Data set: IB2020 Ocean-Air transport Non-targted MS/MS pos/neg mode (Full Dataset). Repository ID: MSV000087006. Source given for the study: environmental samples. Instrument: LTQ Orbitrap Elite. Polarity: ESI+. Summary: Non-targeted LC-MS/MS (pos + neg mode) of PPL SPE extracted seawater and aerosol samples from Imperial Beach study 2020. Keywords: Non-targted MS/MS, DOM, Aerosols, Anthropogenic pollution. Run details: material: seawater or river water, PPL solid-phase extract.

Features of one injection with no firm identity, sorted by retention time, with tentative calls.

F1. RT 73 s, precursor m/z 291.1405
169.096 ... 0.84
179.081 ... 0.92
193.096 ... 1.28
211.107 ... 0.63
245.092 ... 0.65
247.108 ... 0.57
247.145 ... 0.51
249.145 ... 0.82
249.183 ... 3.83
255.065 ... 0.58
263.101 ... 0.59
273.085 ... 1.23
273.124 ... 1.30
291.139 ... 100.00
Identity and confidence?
Best ion formula, uncertain: C11H24NaO7+. This ion alone may not settle the call.

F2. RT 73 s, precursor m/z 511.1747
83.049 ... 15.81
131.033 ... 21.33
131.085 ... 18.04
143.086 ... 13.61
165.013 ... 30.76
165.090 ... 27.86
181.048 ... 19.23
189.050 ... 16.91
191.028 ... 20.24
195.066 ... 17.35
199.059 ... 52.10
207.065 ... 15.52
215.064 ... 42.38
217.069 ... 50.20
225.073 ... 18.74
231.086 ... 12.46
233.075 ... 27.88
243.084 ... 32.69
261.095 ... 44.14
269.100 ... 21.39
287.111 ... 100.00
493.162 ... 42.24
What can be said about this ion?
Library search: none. No confident formula. Mass differences fit H2O to 493.162. Small ions: 165.090 C10H13O2+, 131.085 C10H11+, 131.033 C5H7O4+, 83.049 C5H7O+.

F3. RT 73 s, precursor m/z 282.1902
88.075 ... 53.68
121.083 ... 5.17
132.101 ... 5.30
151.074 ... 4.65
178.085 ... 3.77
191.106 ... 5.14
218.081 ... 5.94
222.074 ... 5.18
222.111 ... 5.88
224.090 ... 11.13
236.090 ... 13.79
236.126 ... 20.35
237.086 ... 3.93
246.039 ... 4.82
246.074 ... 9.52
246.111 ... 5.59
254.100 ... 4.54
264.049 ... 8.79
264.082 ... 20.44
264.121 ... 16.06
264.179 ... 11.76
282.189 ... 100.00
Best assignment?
Ion formula C12H28NO6+; adduct and structure open. A better scan would help confirm this.

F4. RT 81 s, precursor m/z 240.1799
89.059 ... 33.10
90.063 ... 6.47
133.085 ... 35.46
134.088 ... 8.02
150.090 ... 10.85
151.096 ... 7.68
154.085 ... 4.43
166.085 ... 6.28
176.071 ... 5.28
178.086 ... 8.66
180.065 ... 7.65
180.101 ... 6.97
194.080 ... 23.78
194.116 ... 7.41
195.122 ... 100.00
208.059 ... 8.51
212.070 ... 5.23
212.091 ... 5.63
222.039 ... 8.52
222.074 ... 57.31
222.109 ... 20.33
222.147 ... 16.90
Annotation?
[M+NH4]+ of C10H22O5; best candidate, uncertain: 3,6,9,12-Tetraoxatetradecan-1-ol, CCOCCOCCOCCOCCO.

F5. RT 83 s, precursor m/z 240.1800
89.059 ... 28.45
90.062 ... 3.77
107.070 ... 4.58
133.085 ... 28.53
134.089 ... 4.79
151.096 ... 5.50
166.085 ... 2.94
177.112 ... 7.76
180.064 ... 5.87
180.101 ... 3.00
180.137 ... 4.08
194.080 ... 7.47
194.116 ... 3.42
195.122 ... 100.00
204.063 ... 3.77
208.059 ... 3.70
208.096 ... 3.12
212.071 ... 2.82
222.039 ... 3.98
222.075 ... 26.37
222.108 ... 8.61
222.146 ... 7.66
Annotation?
[M+NH4]+ of C10H22O5; best candidate, uncertain: 3,6,9,12-Tetraoxatetradecan-1-ol, CCOCCOCCOCCOCCO. (p = 0.62).
Possible structures for C10H22O5 [M+NH4]+ (probability): 3,6,9,12-Tetraoxatetradecan-1-ol, CCOCCOCCOCCOCCO, p=0.62; not listed, p=0.38
Assigned peaks: 89.059 C4H9O2+; 107.070 C4H11O3+; 151.096 C6H15O4+ loss of C4H11NO; 177.112 C8H17O4+ loss of C2H9NO; 195.122 C8H19O5+ loss of C2H7N

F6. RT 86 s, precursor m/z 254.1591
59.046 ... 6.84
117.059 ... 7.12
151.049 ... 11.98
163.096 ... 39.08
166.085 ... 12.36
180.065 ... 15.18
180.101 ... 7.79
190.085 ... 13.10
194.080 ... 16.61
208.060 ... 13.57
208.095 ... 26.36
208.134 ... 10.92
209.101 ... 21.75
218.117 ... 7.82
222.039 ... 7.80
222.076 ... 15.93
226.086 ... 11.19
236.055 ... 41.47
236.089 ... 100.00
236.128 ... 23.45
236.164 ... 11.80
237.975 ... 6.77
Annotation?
Best ion formula, uncertain: C11H20N5O2+. A better scan would help confirm this.

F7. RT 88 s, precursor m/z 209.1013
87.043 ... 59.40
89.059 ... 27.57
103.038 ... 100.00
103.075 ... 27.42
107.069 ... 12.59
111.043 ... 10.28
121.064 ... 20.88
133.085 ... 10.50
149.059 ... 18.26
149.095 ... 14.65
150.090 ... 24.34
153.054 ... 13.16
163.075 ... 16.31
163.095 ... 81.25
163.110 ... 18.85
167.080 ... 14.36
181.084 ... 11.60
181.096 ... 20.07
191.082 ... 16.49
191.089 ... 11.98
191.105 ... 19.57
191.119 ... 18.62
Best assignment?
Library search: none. Formula candidates: C8H17O6+ (46% of fragment height). Top candidate: [M+H]+ of C8H16O6. Assuming C8H17O6+: fragments: 163.095 C7H15O4+, 133.085 C6H13O3+, 111.043 C6H7O2+, 107.069 C4H11O3+, 103.075 C5H11O2+, 103.038 C4H7O3+, 89.059 C4H9O2+, 87.043 C4H7O2+. Mass differences fit CH2O2 to 163.095.

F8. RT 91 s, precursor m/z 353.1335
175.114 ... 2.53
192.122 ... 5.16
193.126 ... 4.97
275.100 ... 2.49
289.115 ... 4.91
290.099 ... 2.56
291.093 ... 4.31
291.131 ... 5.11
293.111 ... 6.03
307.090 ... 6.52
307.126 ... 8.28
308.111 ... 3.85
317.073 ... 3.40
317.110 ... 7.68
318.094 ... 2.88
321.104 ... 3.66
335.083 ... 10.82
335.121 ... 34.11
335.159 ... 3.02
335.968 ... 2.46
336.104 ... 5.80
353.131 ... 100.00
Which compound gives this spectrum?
Best ion formula, uncertain: C16H21N2O7+. A better scan would help confirm this. (p = 0.83).
Assigned peaks: 275.100 C14H15N2O4+ loss of C2H6O3; 293.111 C14H17N2O5+ loss of C2H4O2; 307.090 C14H15N2O6+ loss of C2H6O; 307.126 C15H19N2O5+ loss of CH2O2; 308.111 C15H18NO6+ loss of CH3NO; 318.094 C16H16NO6+ loss of H2O + NH3; 335.121 C16H19N2O6+ loss of H2O; 336.104 C16H18NO7+ loss of NH3; 353.131 C16H21N2O7+ (precursor)

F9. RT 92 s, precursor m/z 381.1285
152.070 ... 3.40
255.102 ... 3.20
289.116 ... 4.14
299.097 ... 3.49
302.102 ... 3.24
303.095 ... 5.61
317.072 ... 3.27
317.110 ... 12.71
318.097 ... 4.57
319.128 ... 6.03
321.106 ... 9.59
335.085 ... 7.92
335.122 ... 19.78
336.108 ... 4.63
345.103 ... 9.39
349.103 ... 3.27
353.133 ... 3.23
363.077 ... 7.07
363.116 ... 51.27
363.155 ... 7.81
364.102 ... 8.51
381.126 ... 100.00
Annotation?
Likely metal adduct ion. (p = 0.64)

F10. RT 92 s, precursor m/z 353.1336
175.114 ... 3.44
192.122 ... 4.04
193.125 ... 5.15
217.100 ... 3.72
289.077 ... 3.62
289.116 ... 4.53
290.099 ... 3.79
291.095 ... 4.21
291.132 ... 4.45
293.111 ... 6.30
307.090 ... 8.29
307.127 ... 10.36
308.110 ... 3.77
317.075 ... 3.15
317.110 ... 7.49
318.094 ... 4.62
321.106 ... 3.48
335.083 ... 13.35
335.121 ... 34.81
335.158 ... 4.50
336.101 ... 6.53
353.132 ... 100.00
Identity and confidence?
Best ion formula, uncertain: C16H21N2O7+. A better scan would help confirm this. (p = 0.82).
Assigned peaks: 289.116 C15H17N2O4+ loss of CH2O2 + H2O; 290.099 C15H16NO5+ loss of CH5NO2; 291.095 C14H15N2O5+ loss of C2H6O2; 291.132 C15H19N2O4+ loss of CH2O3; 293.111 C14H17N2O5+ loss of C2H4O2; 307.090 C14H15N2O6+ loss of C2H6O; 307.127 C15H19N2O5+ loss of CH2O2; 308.110 C15H18NO6+ loss of CH3NO; 317.110 C16H17N2O5+ loss of 2 H2O; 318.094 C16H16NO6+ loss of H2O + NH3; 321.106 C15H17N2O6+ loss of CH4O; 335.121 C16H19N2O6+ loss of H2O; 353.132 C16H21N2O7+ (precursor)

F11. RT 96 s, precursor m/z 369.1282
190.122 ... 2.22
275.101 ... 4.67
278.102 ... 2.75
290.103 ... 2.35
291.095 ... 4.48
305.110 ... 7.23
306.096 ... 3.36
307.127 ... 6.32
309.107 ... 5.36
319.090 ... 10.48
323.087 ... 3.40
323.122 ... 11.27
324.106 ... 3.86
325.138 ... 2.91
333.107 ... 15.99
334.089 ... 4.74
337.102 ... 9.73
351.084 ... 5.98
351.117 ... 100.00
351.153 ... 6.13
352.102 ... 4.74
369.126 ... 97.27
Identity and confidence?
C16H21N2O8+; most likely C16H20N2O8 as [M+H]+. No structure assigned. (p = 0.84).
Assigned peaks: 275.101 C14H15N2O4+ loss of C2H6O4; 291.095 C14H15N2O5+ loss of C2H6O3; 305.110 C15H17N2O5+ loss of CH2O2 + H2O; 307.127 C15H19N2O5+ loss of CH2O3; 309.107 C14H17N2O6+ loss of C2H4O2; 319.090 C15H15N2O6+ loss of CH6O2; 323.122 C15H19N2O6+ loss of CH2O2; 334.089 C16H16NO7+ loss of H2O + NH3; 351.117 C16H19N2O7+ loss of H2O; 369.126 C16H21N2O8+ (precursor)

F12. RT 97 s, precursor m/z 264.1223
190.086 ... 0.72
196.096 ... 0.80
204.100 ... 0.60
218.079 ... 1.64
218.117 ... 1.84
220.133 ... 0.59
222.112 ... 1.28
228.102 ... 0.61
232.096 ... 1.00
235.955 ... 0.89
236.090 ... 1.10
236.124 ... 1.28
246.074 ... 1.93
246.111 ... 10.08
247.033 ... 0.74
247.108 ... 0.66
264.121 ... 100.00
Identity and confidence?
C14H18NO4+; most likely C14H17NO4 as [M+H]+. No structure assigned. (p = 0.70).
Assigned peaks: 196.096 C10H14NO3+ loss of C4H4O; 204.100 C12H14NO2+ loss of C2H4O2; 218.079 C12H12NO3+ loss of C2H6O; 218.117 C13H16NO2+ loss of CH2O2; 232.096 C13H14NO3+ loss of CH4O; 236.090 C12H14NO4+ loss of C2H4; 246.111 C14H16NO3+ loss of H2O; 264.121 C14H18NO4+ (precursor)

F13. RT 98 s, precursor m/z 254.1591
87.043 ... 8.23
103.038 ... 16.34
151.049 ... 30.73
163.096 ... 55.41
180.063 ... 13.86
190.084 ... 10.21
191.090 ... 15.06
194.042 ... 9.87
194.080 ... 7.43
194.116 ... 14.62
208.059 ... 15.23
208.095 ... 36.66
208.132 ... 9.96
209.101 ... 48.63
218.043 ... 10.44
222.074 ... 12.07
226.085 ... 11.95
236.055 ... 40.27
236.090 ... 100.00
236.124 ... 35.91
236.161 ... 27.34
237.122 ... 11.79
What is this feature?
Ion formula C10H24NO6+; adduct and structure open. A better scan would help confirm this.

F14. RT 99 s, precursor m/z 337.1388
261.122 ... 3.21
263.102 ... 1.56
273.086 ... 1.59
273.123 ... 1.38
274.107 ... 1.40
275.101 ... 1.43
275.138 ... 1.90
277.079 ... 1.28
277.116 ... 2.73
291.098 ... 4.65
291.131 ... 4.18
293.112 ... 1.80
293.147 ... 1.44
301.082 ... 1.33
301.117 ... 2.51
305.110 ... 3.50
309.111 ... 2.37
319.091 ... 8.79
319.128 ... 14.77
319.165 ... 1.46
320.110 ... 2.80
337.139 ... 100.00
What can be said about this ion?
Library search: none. No confident formula. Mass differences fit H2O to 319.128, 2 H2O to 301.117, C2H4O2 to 277.116.

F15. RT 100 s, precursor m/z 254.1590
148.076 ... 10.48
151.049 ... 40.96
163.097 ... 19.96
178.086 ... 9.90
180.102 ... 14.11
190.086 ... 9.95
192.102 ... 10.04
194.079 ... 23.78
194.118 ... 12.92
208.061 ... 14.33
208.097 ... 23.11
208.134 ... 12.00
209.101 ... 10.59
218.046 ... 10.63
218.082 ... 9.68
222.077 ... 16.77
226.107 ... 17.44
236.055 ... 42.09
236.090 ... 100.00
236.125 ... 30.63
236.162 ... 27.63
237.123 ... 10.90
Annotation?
Ion formula C10H24NO6+; adduct and structure open. A better scan would help confirm this.

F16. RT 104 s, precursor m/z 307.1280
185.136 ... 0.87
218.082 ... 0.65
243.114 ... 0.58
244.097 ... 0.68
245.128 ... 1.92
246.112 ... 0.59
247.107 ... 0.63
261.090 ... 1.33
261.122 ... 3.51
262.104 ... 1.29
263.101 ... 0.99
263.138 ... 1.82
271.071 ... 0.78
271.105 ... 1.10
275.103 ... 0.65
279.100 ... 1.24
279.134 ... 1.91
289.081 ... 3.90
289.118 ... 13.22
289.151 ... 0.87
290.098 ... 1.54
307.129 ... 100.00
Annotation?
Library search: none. No confident formula. Mass differences fit H2O to 289.118, CO2 to 263.138, CH2O2 to 261.122.

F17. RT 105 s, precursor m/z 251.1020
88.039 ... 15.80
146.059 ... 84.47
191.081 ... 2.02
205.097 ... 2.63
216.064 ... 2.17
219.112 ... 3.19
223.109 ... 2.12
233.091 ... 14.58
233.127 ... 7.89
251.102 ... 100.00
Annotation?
C12H15N2O4+; most likely C12H14N2O4 as [M+H]+. No structure assigned. (p = 0.79).
Possible structures for C12H14N2O4 [M+H]+ (probability): COC(=O)C(N)CC1(O)C(=O)Nc2ccccc21 (in silico), p=0.10; not listed, p=0.90
Assigned peaks: 88.039 C3H6NO2+; 146.059 C9H8NO+; 251.102 C12H15N2O4+ (precursor)

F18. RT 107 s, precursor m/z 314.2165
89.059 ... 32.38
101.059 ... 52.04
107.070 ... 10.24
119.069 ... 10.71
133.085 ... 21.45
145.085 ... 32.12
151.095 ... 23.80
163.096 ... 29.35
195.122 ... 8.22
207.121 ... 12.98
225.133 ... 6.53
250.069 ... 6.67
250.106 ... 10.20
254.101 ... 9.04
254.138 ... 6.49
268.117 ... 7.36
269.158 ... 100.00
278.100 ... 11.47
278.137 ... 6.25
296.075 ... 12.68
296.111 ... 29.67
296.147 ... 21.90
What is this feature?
C13H32NO7+; most likely C13H28O7 as [M+NH4]+. No structure assigned. (p = 0.81).
Assigned peaks: 89.059 C4H9O2+; 101.059 C5H9O2+; 107.070 C4H11O3+; 119.069 C5H11O3+; 133.085 C6H13O3+; 145.085 C7H13O3+; 151.095 C6H15O4+; 163.096 C7H15O4+; 195.122 C8H19O5+; 269.158 C11H25O7+ loss of C2H7N

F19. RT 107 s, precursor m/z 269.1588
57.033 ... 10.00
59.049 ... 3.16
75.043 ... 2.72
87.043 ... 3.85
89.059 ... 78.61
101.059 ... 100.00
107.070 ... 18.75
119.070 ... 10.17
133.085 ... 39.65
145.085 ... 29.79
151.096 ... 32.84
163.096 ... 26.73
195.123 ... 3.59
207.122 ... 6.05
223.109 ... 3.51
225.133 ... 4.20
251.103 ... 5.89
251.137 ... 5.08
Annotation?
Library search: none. Formula candidates: C11H25O7+ (79% of fragment height). Small ions: 163.096 C7H15O4+, 151.096 C6H15O4+, 133.085 C6H13O3+, 119.070 C5H11O3+, 107.070 C4H11O3+, 89.059 C4H9O2+, 57.033 C3H5O+. Often a marker: 133.085 (polyethylene glycol unit), 89.059 (polyethylene glycol unit); isomers are possible.

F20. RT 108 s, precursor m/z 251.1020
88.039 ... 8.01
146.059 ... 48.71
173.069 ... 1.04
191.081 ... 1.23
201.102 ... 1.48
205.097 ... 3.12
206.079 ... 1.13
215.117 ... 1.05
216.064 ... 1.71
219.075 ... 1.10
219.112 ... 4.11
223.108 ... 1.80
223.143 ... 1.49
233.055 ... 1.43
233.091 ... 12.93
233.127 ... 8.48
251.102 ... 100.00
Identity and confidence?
C12H15N2O4+; most likely C12H14N2O4 as [M+H]+. No structure assigned. (p = 0.77).
Possible structures for C12H14N2O4 [M+H]+ (probability): COC(=O)C(N)CC1(O)C(=O)Nc2ccccc21 (in silico), p=0.10; not listed, p=0.90
Assigned peaks: 88.039 C3H6NO2+; 146.059 C9H8NO+; 233.091 C12H13N2O3+ loss of H2O; 251.102 C12H15N2O4+ (precursor)

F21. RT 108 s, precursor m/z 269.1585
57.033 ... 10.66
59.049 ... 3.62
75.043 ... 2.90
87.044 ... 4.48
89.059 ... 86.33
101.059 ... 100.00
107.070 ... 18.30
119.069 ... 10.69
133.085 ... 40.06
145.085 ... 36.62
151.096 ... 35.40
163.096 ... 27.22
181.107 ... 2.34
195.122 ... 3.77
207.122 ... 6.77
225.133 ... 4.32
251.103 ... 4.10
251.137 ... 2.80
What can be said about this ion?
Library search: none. Formula candidates: C11H25O7+ (86% of fragment height). Top candidate: [M+H]+ of C11H24O7. Assuming C11H25O7+: assigned ions: 207.122 C9H19O5+, 163.096 C7H15O4+, 151.096 C6H15O4+, 145.085 C7H13O3+, 133.085 C6H13O3+, 119.069 C5H11O3+, 107.070 C4H11O3+, 101.059 C5H9O2+, 89.059 C4H9O2+, 87.044 C4H7O2+, 57.033 C3H5O+.

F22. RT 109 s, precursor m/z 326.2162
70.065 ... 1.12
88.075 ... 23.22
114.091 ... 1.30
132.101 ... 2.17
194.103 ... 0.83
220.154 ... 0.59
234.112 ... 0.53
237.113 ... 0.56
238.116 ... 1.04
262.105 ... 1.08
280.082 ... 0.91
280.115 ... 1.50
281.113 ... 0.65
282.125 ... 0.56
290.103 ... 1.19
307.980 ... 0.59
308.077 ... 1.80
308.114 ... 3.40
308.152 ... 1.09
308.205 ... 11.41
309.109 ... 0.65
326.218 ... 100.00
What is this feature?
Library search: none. Formula candidates: C14H32NO7+ (44% of fragment height). Top candidate: [M+H]+ of C14H31NO7. Assuming C14H32NO7+: peaks explained: 308.205 C14H30NO6+, 132.101 C6H14NO2+, 114.091 C6H12NO+, 88.075 C4H10NO+, 70.065 C4H8N+. Mass differences fit H2O to 308.205.
